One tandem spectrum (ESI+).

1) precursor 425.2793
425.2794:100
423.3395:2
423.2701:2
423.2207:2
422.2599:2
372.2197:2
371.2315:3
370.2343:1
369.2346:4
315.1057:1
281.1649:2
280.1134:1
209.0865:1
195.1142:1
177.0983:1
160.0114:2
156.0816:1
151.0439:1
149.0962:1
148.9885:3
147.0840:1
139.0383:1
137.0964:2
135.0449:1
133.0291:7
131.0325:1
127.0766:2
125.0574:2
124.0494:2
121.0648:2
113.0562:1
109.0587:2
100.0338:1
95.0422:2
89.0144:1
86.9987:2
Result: Small ions: 149.0962 C10H13O+, 137.0964 C9H13O+, 121.0648 C8H9O+. No formula scored well. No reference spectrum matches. RT = 236 s

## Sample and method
Organism: Pseudo-nitzschia multistriata
Mass spectrometer: impact HD
Preparation in this study: Cells dried and extracted with methanol; supernatants extracted by C18 solid phase extraction and eluted with methanol. UPLC Kinetex C18 column, Bruker Maxis Impact Q-TOF, ESI positive mode.
Material: culture supernatant (exometabolome)
Extract: methanol; C18 solid phase extraction
Study: Pseudo-nitzschia multistriata
Keywords: Pseudo-nitzschia, Natural Products, Endometabolome, Exometabolome
Repository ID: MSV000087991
